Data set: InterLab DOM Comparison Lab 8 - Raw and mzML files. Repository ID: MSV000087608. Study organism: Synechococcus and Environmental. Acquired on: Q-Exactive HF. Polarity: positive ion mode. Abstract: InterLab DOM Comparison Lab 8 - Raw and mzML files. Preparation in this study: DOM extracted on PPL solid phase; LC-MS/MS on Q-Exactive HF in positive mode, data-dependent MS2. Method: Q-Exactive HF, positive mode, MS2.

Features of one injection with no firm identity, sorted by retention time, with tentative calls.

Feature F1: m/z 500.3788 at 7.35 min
483.3531	9	C24H51O9+
233.1746	9	C12H25O4+
175.1328	25	C9H19O3+
117.0912	56	C6H13O2+
115.0754	4	C6H11O2+
59.0499	100	C3H7O+
57.0343	7	C3H5O+
Interpretation: Likely PPG (8), CC(O)COC(C)COC(C)COC(C)COC(C)COC(C)COC(C)COC(C)CO (C24H50O9, [M+NH4]+). Likely class: Organooxygen compounds.
Structure candidates for C24H50O9 [M+NH4]+, most likely first: PPG (8), CC(O)COC(C)COC(C)COC(C)COC(C)COC(C)COC(C)COC(C)CO 72%; CC(O)COC(C)COC(C)COC(C)COCC(C)OCC(C)OCC(C)OCC(C)O 6%; not listed 22%

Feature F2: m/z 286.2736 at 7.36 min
286.2737	86	precursor
268.2632	100	C17H34NO+
218.0048	8
111.0807	17	C7H11O+
104.0710	5	C4H10NO2+
100.0761	6	C5H10NO+
86.0606	21	C4H8NO+
85.1016	3
71.0862	4	C5H11+
57.0706	5	C4H9+
Interpretation: C17H36NO2+; most likely C17H35NO2 as [M+H]+. No structure assigned.

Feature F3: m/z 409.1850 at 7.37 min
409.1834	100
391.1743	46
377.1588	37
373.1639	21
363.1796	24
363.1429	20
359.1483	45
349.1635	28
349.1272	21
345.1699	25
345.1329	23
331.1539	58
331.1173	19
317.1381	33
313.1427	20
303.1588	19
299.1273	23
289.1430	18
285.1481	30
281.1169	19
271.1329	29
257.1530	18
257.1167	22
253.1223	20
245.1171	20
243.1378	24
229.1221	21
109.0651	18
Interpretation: Mass differences fit CH4O to 377.1588, CH2O2 to 363.1796, CH2O2 + H2O to 345.1699, C6H12O6 to 229.1221. Fragments with one fitting formula: 109.0651 C7H9O+.

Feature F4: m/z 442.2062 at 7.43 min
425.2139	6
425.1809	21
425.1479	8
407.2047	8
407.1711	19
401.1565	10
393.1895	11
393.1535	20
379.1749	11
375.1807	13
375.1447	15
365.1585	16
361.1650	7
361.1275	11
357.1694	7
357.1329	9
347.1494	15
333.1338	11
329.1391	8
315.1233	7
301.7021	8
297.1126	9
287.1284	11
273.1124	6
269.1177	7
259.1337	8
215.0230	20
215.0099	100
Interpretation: Likely metal adduct ion.

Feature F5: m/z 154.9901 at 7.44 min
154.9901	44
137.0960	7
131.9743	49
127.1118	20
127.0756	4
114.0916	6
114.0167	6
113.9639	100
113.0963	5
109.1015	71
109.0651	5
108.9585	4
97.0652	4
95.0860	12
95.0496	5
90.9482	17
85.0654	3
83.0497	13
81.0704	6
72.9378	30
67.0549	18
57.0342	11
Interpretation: Likely iron adduct ion: FeC4H7N2O+.

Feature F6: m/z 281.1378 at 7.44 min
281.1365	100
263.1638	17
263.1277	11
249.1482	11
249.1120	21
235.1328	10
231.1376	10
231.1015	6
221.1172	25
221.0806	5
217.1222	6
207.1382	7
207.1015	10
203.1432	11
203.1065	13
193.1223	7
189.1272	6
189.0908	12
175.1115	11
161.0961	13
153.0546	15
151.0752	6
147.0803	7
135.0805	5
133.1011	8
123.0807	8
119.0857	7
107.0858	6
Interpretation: Mass differences fit H2O to 263.1277, CH4O to 249.1120, CH2O2 to 235.1328, C2H4O2 to 221.1172. Fragments with one fitting formula: 161.0961 C11H13O+, 153.0546 C8H9O3+, 147.0803 C10H11O+, 135.0805 C9H11O+, 133.1011 C10H13+, 123.0807 C8H11O+, 119.0857 C9H11+, 107.0858 C8H11+.

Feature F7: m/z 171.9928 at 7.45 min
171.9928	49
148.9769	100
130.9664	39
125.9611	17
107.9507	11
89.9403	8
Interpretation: Likely inorganic or metal-containing ion.

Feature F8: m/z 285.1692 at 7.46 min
285.1671	24	precursor
267.1589	14	C15H23O4+
253.1432	100	C14H21O4+
253.1086	11
244.2635	61
235.1328	88	C14H19O3+
225.1486	14	C13H21O3+
225.1271	15
217.1222	50	C14H17O2+
207.1379	64	C13H19O2+
199.1117	16	C14H15O+
193.0862	12
189.1274	26	C13H17O+
175.0965	20	C8H15O4+
171.1166	23	C13H15+
165.0909	11	C10H13O2+
157.1010	11	C12H13+
151.0755	13	C9H11O2+
147.1167	11	C11H15+
143.0702	29	C7H11O3+
137.0596	13	C8H9O2+
135.1170	16	C10H15+
125.0598	11	C7H9O2+
111.0807	41	C7H11O+
111.0443	17	C6H7O2+
105.0701	14	C8H9+
97.0652	13	C6H9O+
69.0705	16	C5H9+
Interpretation: Tentatively the lipid FA 14:3;O3 methyl ester (C15H24O5, [M+H]+).

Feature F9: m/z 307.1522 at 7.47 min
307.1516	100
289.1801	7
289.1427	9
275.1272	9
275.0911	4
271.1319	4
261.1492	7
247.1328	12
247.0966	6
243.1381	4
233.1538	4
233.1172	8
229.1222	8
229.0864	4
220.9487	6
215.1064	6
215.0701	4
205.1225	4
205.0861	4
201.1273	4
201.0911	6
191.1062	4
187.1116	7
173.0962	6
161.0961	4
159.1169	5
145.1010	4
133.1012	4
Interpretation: Mass differences fit H2O to 289.1427, CH4O to 275.1272, C2H4O2 to 247.1328, C6H10O5 to 145.1010. Fragments with one fitting formula: 161.0961 C11H13O+, 159.1169 C12H15+, 145.1010 C11H13+, 133.1012 C10H13+.

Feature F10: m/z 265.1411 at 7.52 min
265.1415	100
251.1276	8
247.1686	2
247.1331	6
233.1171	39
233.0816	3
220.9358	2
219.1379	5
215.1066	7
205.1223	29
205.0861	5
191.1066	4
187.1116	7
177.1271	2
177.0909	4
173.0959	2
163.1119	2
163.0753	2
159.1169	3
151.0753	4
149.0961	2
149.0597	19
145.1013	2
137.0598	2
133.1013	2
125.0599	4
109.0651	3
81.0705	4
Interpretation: Ion formula C13H22NaO4+; adduct and structure open. This ion alone may not settle the call.

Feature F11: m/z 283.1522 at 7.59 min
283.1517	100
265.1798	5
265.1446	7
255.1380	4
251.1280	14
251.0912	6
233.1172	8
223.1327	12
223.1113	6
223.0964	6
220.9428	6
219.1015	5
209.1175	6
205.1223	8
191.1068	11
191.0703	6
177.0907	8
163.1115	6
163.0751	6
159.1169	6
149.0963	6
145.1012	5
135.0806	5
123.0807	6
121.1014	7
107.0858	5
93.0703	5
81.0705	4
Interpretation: Mass differences fit C2H4O2 to 223.1327. Fragments with one fitting formula: 159.1169 C12H15+, 149.0963 C10H13O+, 145.1012 C11H13+, 135.0806 C9H11O+, 121.1014 C9H13+, 107.0858 C8H11+, 93.0703 C7H9+, 81.0705 C6H9+.

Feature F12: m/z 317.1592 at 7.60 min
302.0423	10
299.1642	20
299.1270	10
285.1489	7
285.1331	22	C14H21O6+
285.1123	8
271.1690	15
271.1328	10
257.1536	14
257.1384	36	C13H21O5+
257.1172	17
253.1450	8
243.1229	100	C12H19O5+
239.1279	14	C13H19O4+
239.1065	8
229.1223	10
225.1274	8
225.1123	15	C12H17O4+
215.1070	9	C14H15O2+
211.1478	7
197.1326	9
197.1172	12	C11H17O3+
187.0601	66	C8H11O5+
183.1171	12	C14H15+
159.0652	23	C7H11O4+
141.0546	51	C7H9O3+
97.0653	10	C6H9O+
57.0707	11	C4H9+
Interpretation: C15H25O7+; most likely C15H24O7 as [M+H]+. No structure assigned.

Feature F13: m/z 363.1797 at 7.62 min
363.1789	100	precursor
345.1693	38	C20H25O5+
345.1314	12
331.1527	26
331.1162	14
327.1591	13	C20H23O4+
317.1743	23
317.1382	9	C18H21O5+
313.1423	13
303.1589	21	C18H23O4+
303.1220	15
299.1637	16
299.1280	11	C18H19O4+
289.1430	11
285.1485	26	C18H21O3+
285.1124	13	C17H17O4+
271.1688	10
271.1327	18	C17H19O3+
257.1534	14	C17H21O2+
257.1176	13	C16H17O3+
253.1223	9	C17H17O2+
243.1383	17	C16H19O2+
243.1018	13	C15H15O3+
239.1423	11
229.1228	13	C15H17O2+
225.1275	13	C16H17O+
215.1065	13	C14H15O2+
107.0859	10	C8H11+
Interpretation: C20H27O6+; most likely C20H26O6 as [M+H]+. No structure assigned.
Structure candidates for C20H26O6 [M+H]+, most likely first: C=C1CC23CC1CCC2C1(CCC(=O)O)OC(=O)C(C)C1C3C(=O)OC 4%; COC1=C(C)C2CC(=O)OC3CC4CCC(O)C(=O)C4(C)C(C1=O)C32C 4%; COC(=O)C1C2C3(CCC(O)C2(C)C(=O)O3)C2CCC3(C)CC12CC3=O 3%; not listed 89%

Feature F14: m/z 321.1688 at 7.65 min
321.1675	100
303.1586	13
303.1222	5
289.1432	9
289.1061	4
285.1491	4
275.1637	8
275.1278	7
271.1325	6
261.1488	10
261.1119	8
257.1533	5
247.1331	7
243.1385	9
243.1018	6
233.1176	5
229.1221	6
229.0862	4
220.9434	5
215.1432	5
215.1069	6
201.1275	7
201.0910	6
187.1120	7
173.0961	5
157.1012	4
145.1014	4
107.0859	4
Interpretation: Mass differences fit H2O to 303.1586, CH4O to 289.1432, CH2O2 to 275.1637, C2H4O2 to 261.1488. Fragments with one fitting formula: 157.1012 C12H13+, 145.1014 C11H13+, 107.0859 C8H11+.

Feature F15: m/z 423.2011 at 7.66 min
423.1998	100	precursor
405.1906	36	C22H29O7+
391.1732	29
391.1378	32
387.1811	18	C22H27O6+
377.1595	21	C20H25O7+
373.1651	40	C21H25O6+
363.1431	23
359.1861	26	C21H27O5+
359.1490	19	C20H23O6+
349.1646	22	C19H25O6+
345.1687	40
345.1325	40
331.1534	28
331.1175	19
327.1582	28
317.1386	19	C18H21O5+
313.1432	27	C19H21O4+
303.1227	21	C17H19O5+
299.1640	19	C19H23O3+
299.1280	22
295.1331	24	C19H19O3+
285.1488	26	C18H21O3+
285.1123	20
271.1329	22	C17H19O3+
257.1175	21	C16H17O3+
243.1019	19	C15H15O3+
187.1119	21	C13H15O+
Interpretation: C22H31O8+; most likely C22H30O8 as [M+H]+. No structure assigned.

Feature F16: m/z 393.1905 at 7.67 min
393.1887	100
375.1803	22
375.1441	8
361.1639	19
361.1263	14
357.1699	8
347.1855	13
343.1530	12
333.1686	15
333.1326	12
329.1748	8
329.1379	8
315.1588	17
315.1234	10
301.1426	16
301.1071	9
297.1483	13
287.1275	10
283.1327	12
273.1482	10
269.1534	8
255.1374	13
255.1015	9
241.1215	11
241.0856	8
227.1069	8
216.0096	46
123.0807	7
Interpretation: Mass differences fit H2O to 375.1803, 2 H2O to 357.1699, CH2O2 to 347.1855, CH2O2 + H2O to 329.1748. Fragments with one fitting formula: 123.0807 C8H11O+.

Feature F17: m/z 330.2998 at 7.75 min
330.3000	100	precursor
313.1643	6
301.7035	4
297.9486	2
295.1904	4
295.1534	4
289.1431	2
281.1378	10
277.1803	6
270.2790	21	C17H36NO+
263.1642	4
263.1267	2
262.1512	2
253.1437	3
249.1848	3
239.0921	2
235.1329	3
217.1228	3
216.1886	45	C16H24+•
193.1218	3
193.0861	2
148.0971	3	C6H14NO3+
121.1013	3	C9H13+
107.0858	3	C8H11+
95.0859	3	C7H11+
88.0762	11	C4H10NO+
87.0446	41	C4H7O2+
74.0971	3	C4H12N+
Interpretation: Best ion formula, uncertain: C19H40NO3+.

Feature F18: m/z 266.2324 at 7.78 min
249.2059	20	C13H29O4+
248.1368	3
234.1124	5
225.1484	3
225.1095	23
215.8721	12
215.8587	17
173.1537	20	C10H21O2+
117.0911	5	C6H13O2+
115.1121	21	C7H15O+
59.0499	100	C3H7O+
57.0706	9	C4H9+
Interpretation: [M+NH4]+ of C13H28O4; a weak lead is Tri(propylene glycol) butyl ether, CCCCOCC(C)OCC(C)OCC(C)O or something close to it. Likely class: Organooxygen compounds.
Structure candidates for C13H28O4 [M+NH4]+, most likely first: Tri(propylene glycol) butyl ether, CCCCOCC(C)OCC(C)OCC(C)O 36%; 3-[3-(3-butoxypropoxy)propoxy]propan-1-ol, CCCCOCCCOCCCOCCCO 14%; not listed 50%

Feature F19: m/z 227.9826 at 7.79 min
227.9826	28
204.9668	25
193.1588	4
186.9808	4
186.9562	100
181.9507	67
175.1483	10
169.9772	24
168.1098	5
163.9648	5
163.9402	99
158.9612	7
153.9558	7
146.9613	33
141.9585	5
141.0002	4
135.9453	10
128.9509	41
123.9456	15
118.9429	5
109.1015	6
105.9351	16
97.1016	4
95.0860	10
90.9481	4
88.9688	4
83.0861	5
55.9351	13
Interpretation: Likely inorganic or metal-containing ion.
